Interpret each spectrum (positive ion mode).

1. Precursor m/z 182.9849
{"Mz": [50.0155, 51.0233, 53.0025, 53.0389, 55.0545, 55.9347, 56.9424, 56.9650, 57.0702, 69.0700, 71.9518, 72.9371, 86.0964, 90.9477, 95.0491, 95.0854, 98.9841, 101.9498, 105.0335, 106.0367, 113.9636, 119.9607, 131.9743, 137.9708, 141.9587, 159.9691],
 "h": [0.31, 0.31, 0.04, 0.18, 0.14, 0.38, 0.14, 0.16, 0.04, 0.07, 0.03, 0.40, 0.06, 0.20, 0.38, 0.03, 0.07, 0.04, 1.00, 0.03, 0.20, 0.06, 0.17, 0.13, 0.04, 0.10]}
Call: Reads as inorganic or metal-containing ion. This scan alone may not settle the call. (p = 0.78). Retention 11.1 min.

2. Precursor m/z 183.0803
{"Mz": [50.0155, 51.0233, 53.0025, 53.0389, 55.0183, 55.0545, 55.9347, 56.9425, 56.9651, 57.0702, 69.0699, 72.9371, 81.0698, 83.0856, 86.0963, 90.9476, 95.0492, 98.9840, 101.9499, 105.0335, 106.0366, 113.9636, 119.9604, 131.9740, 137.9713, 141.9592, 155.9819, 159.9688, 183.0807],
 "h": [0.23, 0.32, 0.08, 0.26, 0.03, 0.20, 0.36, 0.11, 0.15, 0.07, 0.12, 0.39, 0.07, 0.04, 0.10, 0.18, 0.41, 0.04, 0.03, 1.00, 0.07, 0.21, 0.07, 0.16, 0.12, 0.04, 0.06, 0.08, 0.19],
 "annotation": ["C4H2+•", "C4H3+", "C3HO+", "C4H5+", "", "", "", "", "", "", "", "", "", "", "", "", "C6H7O+ loss of C7H4", "", "", "C7H5O+ loss of C6H6", "", "", "", "", "", "", "", "", "C13H11O+ (precursor)"]}
Call: [M+H]+ of C13H10O; best candidate, uncertain: Benzophenone, O=C(c1ccccc1)c1ccccc1. Likely class: Benzene and substituted derivatives. (p = 0.65). Retention 11.1 min.
Structure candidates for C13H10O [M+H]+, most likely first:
  Benzophenone, O=C(c1ccccc1)c1ccccc1 (0.65)
  C=C1C=CC=C1C(=O)c1ccccc1 (in silico) (0.03)
  not listed (0.32)

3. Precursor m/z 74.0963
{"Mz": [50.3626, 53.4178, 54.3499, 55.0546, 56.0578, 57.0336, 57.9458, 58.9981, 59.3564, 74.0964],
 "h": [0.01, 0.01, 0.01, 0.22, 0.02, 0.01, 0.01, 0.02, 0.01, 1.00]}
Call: Ion formula probably C4H12N+. Retention 11.1 min.

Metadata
Organism: Homo sapiens
Mass spectrometer: Q Exactive
Study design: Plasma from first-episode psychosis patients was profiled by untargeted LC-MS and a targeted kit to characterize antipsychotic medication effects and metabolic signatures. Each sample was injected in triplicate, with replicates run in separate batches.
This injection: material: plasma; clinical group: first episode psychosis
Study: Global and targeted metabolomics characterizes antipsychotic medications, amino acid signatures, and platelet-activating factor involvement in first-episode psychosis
